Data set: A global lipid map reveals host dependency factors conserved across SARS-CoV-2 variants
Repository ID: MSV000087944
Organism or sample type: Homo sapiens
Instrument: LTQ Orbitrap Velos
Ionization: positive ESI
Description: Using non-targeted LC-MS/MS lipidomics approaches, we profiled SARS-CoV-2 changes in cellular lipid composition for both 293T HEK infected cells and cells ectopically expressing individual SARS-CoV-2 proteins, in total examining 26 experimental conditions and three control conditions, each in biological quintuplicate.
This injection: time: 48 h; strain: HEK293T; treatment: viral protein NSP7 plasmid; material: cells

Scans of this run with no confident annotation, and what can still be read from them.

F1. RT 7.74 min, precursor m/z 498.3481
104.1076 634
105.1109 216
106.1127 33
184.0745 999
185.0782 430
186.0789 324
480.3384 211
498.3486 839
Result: Tentative composition C24H51NO7P+. What was isolated is the M+2 isotope of that ion.

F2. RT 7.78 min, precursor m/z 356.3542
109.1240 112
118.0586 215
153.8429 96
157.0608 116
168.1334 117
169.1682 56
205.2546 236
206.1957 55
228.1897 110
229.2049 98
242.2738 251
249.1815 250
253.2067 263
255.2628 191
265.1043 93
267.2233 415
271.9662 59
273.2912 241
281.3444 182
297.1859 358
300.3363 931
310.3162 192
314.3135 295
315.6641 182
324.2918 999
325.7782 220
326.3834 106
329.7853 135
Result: Tentative composition C22H46NO2+. Some main peaks are unassigned, so the spectrum may be mixed.

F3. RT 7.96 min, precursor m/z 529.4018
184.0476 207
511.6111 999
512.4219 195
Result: Tentative composition C32H53N2O4+. This scan alone may not settle the call. Some main peaks are unassigned, so the spectrum may be mixed.

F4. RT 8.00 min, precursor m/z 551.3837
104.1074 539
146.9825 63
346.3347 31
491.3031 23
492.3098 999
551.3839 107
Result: Neutral losses: C3H9N to 492.3098. Low-mass fragments fit 104.1074 C5H14NO+. Often a marker: 104.1074 (choline); isomers are possible.

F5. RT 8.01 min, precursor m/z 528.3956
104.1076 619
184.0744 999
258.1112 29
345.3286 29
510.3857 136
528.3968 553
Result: Neutral losses: H2O to 510.3857. Low-mass fragments fit 104.1076 C5H14NO+. Often a marker: 104.1076 (choline); isomers are possible.

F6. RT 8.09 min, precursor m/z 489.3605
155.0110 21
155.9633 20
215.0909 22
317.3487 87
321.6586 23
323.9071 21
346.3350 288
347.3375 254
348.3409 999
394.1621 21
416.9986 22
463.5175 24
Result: Tentative composition C30H49O5+. This scan alone may not settle the call.
Structure candidates for C30H48O5 [M+H]+, most likely first: bayogenin, CC1(C)CCC2(C(=O)O)CCC3(C)C(=CCC4C5(C)CC(O)C(O)C(C)(CO)C5CCC43C)C2C1 (0.11); none of these (0.89)

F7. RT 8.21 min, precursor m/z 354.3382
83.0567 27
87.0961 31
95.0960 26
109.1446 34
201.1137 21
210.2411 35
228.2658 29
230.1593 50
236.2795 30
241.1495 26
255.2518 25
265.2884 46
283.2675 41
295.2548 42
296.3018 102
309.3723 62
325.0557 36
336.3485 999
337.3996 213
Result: Tentative composition C22H44NO2+. Some main peaks are unassigned, so the spectrum may be mixed.

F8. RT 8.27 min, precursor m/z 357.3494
115.0872 36
296.2964 999 C19H38NO+ loss of C2H7NO
357.3541 215
Result: Ion C21H45N2O2+, likely [M+H]+ of C21H44N2O2; structure open.
Structure candidates for C21H44N2O2 [M+H]+, most likely first: 3-(hexadecanoylamino)-N,N-dimethylpropan-1-amine oxide, CCCCCCCCCCCCCCCC(=O)NCCC[N+](C)(C)[O-] (0.15); N-[3-(2-hydroxyethylamino)propyl]hexadecanamide, CCCCCCCCCCCCCCCC(=O)NCCCNCCO (0.07); none of these (0.78)

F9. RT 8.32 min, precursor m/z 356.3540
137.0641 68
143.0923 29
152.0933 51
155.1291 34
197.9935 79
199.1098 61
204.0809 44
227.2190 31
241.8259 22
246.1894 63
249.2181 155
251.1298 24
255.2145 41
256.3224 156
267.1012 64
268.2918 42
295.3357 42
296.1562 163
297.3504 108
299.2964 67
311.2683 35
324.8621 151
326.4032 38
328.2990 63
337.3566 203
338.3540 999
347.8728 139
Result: Tentative composition C22H46NO2+. Some main peaks are unassigned, so the spectrum may be mixed.

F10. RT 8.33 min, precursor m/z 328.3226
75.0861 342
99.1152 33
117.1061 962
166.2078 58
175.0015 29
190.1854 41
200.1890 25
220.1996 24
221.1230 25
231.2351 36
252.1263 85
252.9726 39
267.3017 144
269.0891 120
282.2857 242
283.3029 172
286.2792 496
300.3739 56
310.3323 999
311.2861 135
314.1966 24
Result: Tentative composition C20H42NO2+. Some main peaks are unassigned, so the spectrum may be mixed.

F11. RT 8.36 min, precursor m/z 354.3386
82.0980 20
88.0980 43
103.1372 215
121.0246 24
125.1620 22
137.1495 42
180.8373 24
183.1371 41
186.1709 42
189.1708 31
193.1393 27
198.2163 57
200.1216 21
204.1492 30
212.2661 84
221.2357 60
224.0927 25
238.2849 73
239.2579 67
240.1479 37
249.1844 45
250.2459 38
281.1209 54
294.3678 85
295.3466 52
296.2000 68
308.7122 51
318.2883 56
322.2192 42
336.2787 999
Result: Tentative composition C22H44NO2+. This scan alone may not settle the call. Some main peaks are unassigned, so the spectrum may be mixed.

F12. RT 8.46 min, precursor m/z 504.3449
104.1076 373 C5H14NO+
240.2334 97 C15H30NO+
445.2712 999 C21H43NaO6P+ loss of C3H9N
504.3503 154 C24H52NNaO6P+ (precursor)
Result: A weak lead: LPC O-16:0, C24H52NO6P, [M+Na]+.

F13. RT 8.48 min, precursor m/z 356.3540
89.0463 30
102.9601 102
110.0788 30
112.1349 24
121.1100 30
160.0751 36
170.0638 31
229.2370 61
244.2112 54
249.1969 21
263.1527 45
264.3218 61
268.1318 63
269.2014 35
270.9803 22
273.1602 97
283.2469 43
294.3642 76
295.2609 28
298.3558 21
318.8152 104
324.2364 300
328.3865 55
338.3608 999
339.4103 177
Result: Tentative composition C22H46NO2+. Some main peaks are unassigned, so the spectrum may be mixed.

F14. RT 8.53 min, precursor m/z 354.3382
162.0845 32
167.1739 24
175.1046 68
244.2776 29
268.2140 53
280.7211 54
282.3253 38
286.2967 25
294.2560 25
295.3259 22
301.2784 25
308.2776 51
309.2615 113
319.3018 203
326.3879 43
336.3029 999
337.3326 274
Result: Tentative composition C22H44NO2+.

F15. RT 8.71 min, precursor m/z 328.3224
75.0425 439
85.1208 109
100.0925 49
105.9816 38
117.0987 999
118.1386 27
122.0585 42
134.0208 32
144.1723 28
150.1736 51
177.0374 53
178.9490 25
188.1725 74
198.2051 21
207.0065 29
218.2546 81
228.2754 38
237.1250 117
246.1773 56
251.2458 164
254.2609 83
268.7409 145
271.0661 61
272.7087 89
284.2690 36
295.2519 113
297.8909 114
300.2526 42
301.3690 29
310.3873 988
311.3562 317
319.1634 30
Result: Tentative composition C20H42NO2+. Some main peaks are unassigned, so the spectrum may be mixed.

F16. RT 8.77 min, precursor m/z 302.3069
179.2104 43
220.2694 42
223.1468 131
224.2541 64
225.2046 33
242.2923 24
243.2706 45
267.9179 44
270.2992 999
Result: Composition C18H40NO2+; not identified further. Some main peaks are unassigned, so the spectrum may be mixed.
